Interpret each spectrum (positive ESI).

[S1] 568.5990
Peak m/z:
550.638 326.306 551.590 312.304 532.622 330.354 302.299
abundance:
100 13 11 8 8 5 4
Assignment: Reads as inorganic or metal-containing ion. Observed at 23.4 min.

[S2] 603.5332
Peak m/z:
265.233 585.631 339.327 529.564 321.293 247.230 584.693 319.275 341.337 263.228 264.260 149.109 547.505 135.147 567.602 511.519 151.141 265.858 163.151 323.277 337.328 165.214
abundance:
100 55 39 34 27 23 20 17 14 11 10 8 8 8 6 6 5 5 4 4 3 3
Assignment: Ion formula probably C39H71O4+. Observed at 23.6 min.

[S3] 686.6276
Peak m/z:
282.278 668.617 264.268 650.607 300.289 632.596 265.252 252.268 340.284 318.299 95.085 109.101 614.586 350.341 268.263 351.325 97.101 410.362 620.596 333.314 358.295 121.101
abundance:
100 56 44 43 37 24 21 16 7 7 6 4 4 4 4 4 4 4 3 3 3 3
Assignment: Tentatively the lipid Cer 41:0;O5 (C41H83NO6, [M+H]+). Observed at 23.5 min.
Annotated peaks: 95.085: C7H11+ | 109.101: C8H13+ | 252.268: C17H34N+ | 264.268: C18H34N+ | 265.252: C18H33O+ | 268.263: C17H34NO+ | 282.278: C18H36NO+ | 300.289: C18H38NO2+ | 318.299: C18H40NO3+ | 340.284: C20H38NO3+ | 350.341: C23H44NO+ | 351.325: C23H43O2+ | 614.586: C41H76NO2+ (loss of H8O4) | 632.596: C41H78NO3+ (loss of 3 H2O) | 650.607: C41H80NO4+ (loss of 2 H2O) | 668.617: C41H82NO5+ (loss of H2O)

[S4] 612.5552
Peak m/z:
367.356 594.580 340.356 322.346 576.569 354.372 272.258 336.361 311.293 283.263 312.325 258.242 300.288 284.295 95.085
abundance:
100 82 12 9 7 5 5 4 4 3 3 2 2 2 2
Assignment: Reads as inorganic or metal-containing ion. This scan alone may not settle the call. Observed at 23.6 min.

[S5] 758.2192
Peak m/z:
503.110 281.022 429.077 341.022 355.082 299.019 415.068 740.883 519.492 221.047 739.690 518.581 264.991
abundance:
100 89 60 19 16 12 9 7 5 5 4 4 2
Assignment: Reads as siloxane background ion. This scan alone may not settle the call. Observed at 23.2 min.

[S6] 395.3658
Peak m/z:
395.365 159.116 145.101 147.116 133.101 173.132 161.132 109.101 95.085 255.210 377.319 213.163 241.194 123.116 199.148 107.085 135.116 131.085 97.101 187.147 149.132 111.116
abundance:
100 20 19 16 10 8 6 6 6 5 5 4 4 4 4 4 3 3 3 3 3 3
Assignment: Ion formula probably C29H47+. Class: Steroids and steroid derivatives. Observed at 23.6 min.
Chance of each structure: 19% Ikshusterol, CCC(CCC(C)C1CCC2C3C(O)C=C4CC(O)CCC4(C)C3CCC12C)C(C)C as [M+H-2H2O]+ | 4% Stigmast-4-ene-3,6-diol, CCC(CCC(C)C1CCC2C3CC(O)C4=CC(O)CCC4(C)C3CCC12C)C(C)C as [M+H-2H2O]+ | 4% CCC(CCC(C)C1CCC2C3C=CC4=CC=CCC4(C)C3CCC12C)C(C)C as [M+H]+ | 73% other
Annotated peaks: 95.085: C7H11+ | 97.101: C7H13+ | 107.085: C8H11+ | 109.101: C8H13+ | 111.116: C8H15+ | 123.116: C9H15+ | 131.085: C10H11+ | 133.101: C10H13+ | 135.116: C10H15+ | 145.101: C11H13+ | 147.116: C11H15+ | 149.132: C11H17+ | 159.116: C12H15+ | 161.132: C12H17+ | 173.132: C13H17+ | 187.147: C14H19+ | 199.148: C15H19+ | 213.163: C16H21+ | 241.194: C18H25+ | 255.210: C19H27+ | 395.365: C29H47+ precursor

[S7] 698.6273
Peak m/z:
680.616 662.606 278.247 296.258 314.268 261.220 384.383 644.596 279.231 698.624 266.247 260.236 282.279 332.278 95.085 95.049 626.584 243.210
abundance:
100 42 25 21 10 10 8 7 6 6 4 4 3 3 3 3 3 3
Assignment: Ion C42H84NO6+, likely [M+H]+ of C42H83NO6; structure open. Observed at 23.2 min.
Annotated peaks: 261.220: C18H29O+ | 278.247: C18H32NO+ | 279.231: C18H31O2+ | 296.258: C18H34NO2+ | 314.268: C18H36NO3+ | 384.383: C24H50NO2+ | 644.596: C42H78NO3+ (loss of 3 H2O) | 662.606: C42H80NO4+ (loss of 2 H2O) | 680.616: C42H82NO5+ (loss of H2O) | 698.624: C42H84NO6+ precursor

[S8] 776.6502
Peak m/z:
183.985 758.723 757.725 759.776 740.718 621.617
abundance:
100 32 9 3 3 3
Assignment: Ion formula probably C44H91NO7P+. This scan alone may not settle the call. Some main peaks are unassigned, so the spectrum may be mixed. Observed at 23.6 min.

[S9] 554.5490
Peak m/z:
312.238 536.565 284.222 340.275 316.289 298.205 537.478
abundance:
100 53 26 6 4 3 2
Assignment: Ion formula probably C35H72NO3+. Some main peaks are unassigned, so the spectrum may be mixed. Observed at 23.3 min.

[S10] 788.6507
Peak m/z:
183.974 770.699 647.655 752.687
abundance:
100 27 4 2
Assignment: Ion formula probably C45H91NO7P+. This scan alone may not settle the call. Some main peaks are unassigned, so the spectrum may be mixed. Observed at 23.5 min.

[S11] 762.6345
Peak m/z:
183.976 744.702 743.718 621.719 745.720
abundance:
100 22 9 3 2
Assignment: Ion formula probably C43H89NO7P+. This scan alone may not settle the call. Observed at 23.4 min.

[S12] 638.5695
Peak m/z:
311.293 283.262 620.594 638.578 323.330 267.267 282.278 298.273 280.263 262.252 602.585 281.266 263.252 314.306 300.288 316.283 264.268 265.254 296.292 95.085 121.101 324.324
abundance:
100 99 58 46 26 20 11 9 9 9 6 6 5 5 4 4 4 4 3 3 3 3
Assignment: Ion C39H76NO5+, likely [M+NH4]+ of C39H72O5; structure open. Observed at 23.6 min.
Annotated peaks: 262.252: C18H32N+ | 264.268: C18H34N+ | 267.267: C18H35O+ | 280.263: C18H34NO+ | 282.278: C18H36NO+ | 283.262: C18H35O2+ | 298.273: C18H36NO2+ | 300.288: C18H38NO2+ | 311.293: C20H39O2+ | 314.306: C19H40NO2+ | 316.283: C18H38NO3+ | 323.330: C22H43O+

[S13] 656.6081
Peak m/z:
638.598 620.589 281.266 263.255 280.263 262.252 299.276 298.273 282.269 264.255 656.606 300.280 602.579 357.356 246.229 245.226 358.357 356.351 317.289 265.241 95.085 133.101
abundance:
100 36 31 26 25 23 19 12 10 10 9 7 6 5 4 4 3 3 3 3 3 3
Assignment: Ion formula probably C40H80NO5+. The selected precursor is its M+2 isotope peak. Observed at 23.5 min.

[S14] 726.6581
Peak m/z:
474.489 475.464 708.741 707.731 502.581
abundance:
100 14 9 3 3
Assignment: Ion formula probably C44H88NO6+. This scan alone may not settle the call. Observed at 23.1 min.

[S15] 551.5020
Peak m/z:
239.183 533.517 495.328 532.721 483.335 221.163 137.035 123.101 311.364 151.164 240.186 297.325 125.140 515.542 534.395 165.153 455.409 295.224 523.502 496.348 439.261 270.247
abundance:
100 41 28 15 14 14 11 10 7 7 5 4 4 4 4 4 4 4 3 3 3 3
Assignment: Composition C35H67O4+; not identified further. This scan alone may not settle the call. Observed at 23.5 min.

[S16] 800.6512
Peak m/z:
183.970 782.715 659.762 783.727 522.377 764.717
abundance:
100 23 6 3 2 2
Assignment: Ion formula probably C46H91NO7P+. This scan alone may not settle the call. Some main peaks are unassigned, so the spectrum may be mixed. Observed at 23.7 min.

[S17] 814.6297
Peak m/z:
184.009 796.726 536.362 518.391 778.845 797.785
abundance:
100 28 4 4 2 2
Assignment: Ion formula probably C46H89NO8P+. Observed at 23.2 min.

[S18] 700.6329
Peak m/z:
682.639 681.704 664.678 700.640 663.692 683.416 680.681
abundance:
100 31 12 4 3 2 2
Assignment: Ion formula probably C42H84NO6+. The selected precursor is its M+2 isotope peak. Observed at 23.6 min.

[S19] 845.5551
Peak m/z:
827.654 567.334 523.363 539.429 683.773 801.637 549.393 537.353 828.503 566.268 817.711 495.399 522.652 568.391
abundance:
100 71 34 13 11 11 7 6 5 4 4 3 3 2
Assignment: Ion formula probably C53H73N4O5+. This scan alone may not settle the call. Observed at 23.5 min.

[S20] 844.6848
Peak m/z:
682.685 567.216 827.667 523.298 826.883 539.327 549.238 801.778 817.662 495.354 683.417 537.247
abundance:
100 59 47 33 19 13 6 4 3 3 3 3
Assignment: Ion formula probably C48H94NO10+. This scan alone may not settle the call. Observed at 23.5 min.

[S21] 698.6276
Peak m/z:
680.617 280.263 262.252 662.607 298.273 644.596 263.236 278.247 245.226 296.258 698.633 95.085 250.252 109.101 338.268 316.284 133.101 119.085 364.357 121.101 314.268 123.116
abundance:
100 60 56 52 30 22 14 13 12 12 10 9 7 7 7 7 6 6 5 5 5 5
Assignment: Ion C42H84NO6+, likely [M+H]+ of C42H83NO6; structure open. Class: Sphingolipids. Observed at 23.5 min.
Annotated peaks: 95.085: C7H11+ | 109.101: C8H13+ | 119.085: C9H11+ | 121.101: C9H13+ | 123.116: C9H15+ | 133.101: C10H13+ | 245.226: C18H29+ | 250.252: C17H32N+ | 262.252: C18H32N+ | 263.236: C18H31O+ | 278.247: C18H32NO+ | 280.263: C18H34NO+ | 296.258: C18H34NO2+ | 298.273: C18H36NO2+ | 314.268: C18H36NO3+ | 316.284: C18H38NO3+ | 338.268: C20H36NO3+ | 364.357: C24H46NO+ | 644.596: C42H78NO3+ (loss of 3 H2O) | 662.607: C42H80NO4+ (loss of 2 H2O) | 680.617: C42H82NO5+ (loss of H2O) | 698.633: C42H84NO6+ precursor

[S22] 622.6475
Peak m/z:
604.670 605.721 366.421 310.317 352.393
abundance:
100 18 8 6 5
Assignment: Reads as inorganic or metal-containing ion. This scan alone may not settle the call. Observed at 23.6 min.

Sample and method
Source given for the study: soil microbial community
Mass spectrometer: LTQ Orbitrap Velos Pro
Run details: time: 90 min after wet-up; treatment: rewetting with water to 19% gravimetric water; material: arid grassland soil; method: LC-MS/MS positive mode, reversed-phase lipidomics
Project: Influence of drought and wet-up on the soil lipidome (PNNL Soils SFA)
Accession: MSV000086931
